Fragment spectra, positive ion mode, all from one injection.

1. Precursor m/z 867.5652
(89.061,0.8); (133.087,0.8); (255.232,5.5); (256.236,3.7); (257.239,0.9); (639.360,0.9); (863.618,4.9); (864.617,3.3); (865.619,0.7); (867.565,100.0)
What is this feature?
Tentative composition C42H84NaO16+. Another ion of the same compound would help confirm this. It comes off at 6.7 min.

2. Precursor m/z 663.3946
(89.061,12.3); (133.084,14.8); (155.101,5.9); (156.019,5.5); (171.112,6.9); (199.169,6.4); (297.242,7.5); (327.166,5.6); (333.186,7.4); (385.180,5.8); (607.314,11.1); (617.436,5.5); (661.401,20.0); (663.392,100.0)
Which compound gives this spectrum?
Tentative composition C33H59O13+. A better scan would help confirm this. It comes off at 6.0 min.

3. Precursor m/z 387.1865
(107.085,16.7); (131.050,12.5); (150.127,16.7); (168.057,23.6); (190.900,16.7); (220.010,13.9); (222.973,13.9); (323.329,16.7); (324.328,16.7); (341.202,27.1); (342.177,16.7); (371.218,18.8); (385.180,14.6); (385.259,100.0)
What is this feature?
Low-mass fragments fit 150.127 C10H16N+, 107.085 C8H11+. It comes off at 10.2 min.

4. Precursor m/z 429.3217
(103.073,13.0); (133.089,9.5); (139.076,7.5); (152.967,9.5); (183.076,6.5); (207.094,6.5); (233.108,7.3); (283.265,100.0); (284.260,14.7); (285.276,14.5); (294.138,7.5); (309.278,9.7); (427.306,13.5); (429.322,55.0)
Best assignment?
Tentative composition C24H45O6+. A better scan would help confirm this. It comes off at 7.5 min.

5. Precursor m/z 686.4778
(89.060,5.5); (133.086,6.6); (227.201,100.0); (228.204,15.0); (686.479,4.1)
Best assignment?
Low-mass fragments fit 133.086 C6H13O3+, 89.060 C4H9O2+. It comes off at 6.2 min.

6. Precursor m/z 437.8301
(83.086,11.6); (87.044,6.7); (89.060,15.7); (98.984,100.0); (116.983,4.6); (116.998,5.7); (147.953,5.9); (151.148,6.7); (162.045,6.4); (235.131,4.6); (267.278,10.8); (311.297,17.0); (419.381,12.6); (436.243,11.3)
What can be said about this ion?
Low-mass fragments fit 151.148 C11H19+, 89.060 C4H9O2+, 87.044 C4H7O2+. Possible markers: 89.060 (polyethylene glycol unit). It comes off at 7.9 min.

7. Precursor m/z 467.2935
(89.059,12.2); (133.087,6.2); (227.202,41.5); (228.203,8.0); (255.232,55.8) C16H31O2+; (256.236,13.9); (257.240,3.8); (407.277,2.8); (456.303,2.7); (464.282,2.5); (467.292,100.0) precursor
Identity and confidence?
Tentative composition C28H39N2O4+. A better scan would help confirm this. Estimated probability 0.60. It comes off at 6.7 min.

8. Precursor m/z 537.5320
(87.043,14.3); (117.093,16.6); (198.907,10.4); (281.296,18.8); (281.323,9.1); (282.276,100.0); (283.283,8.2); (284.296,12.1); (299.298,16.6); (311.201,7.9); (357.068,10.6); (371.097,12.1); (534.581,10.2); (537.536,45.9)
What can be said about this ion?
Tentative composition C34H69N2O2+. A better scan would help confirm this. It comes off at 9.3 min.

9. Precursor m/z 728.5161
(171.138,100.0) C10H19O2+; (172.141,11.4); (725.410,5.6); (728.516,37.4) precursor
What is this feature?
Likely formula C36H70O13 ([M+NH4]+, ion C36H74NO13+). Another ion of the same compound would help confirm this. Estimated probability 0.81. It comes off at 7.0 min.

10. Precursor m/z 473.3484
(87.040,5.2); (102.067,7.4); (133.109,5.8); (161.147,4.2); (283.263,100.0) C18H35O2+ (C8H14O5 lost); (284.264,20.0); (309.109,4.7); (441.125,4.3); (470.323,7.4); (471.331,23.8); (473.351,22.0) precursor
Annotation?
Tentative composition C26H49O7+. Another ion of the same compound would help confirm this. Estimated probability 0.79. It comes off at 7.5 min.

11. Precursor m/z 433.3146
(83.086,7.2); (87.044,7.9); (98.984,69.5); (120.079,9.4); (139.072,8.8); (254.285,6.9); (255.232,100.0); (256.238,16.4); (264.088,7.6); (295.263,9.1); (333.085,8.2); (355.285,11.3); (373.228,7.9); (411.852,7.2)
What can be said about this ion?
Low-mass fragments fit 87.044 C4H7O2+, 83.086 C6H11+. It comes off at 7.4 min.

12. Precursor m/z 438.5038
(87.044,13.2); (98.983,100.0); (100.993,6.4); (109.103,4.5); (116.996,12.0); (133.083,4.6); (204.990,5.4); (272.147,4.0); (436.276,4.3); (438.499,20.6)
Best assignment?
Reads as inorganic or metal-containing ion. Estimated probability 0.80. It comes off at 9.8 min.

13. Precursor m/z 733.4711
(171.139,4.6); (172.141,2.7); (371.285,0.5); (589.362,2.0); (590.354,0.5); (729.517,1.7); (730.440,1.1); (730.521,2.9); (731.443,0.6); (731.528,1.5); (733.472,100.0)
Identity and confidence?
Likely formula C36H70O13 ([M+Na]+, ion C36H70NaO13+). It comes off at 7.0 min.

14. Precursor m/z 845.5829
(133.087,7.3) C6H13O3+; (255.232,100.0) C16H31O2+; (256.236,17.2); (845.584,16.3) precursor
Identity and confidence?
Tentatively CCCCCCCCCCCCCC(=O)OCCOCCOCCOCCOCCOCCOCCOCCOCCOCCOCCOCCOCCOCCO or a related isomer (C42H84O16, [M+H]+). Estimated probability 0.62. It comes off at 6.7 min.
Ranked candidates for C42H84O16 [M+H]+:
- CCCCCCCCCCCCCC(=O)OCCOCCOCCOCCOCCOCCOCCOCCOCCOCCOCCOCCOCCOCCO: 0.62
- something else: 0.38

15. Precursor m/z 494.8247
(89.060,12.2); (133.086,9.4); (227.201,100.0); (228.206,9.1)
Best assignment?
Low-mass fragments fit 133.086 C6H13O3+, 89.060 C4H9O2+. It comes off at 6.1 min.

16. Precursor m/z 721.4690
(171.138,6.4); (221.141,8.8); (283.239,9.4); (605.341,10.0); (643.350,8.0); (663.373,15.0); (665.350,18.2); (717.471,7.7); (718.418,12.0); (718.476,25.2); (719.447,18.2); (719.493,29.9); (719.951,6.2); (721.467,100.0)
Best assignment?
Low-mass fragments fit 171.138 C10H19O2+. It comes off at 6.5 min.

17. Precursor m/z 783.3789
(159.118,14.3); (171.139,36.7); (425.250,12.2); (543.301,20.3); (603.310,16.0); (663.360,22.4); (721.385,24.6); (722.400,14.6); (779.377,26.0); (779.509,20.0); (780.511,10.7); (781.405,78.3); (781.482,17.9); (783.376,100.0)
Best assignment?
Not annotated. It comes off at 6.0 min.

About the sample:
Species: Homo sapiens
Acquired on: maXis impact HD
Method: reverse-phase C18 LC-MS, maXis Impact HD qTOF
Material: stool (fecal swab)
Extract: 90% ethanol-water
Dataset: American Gut Phase 1 - Metabolomics
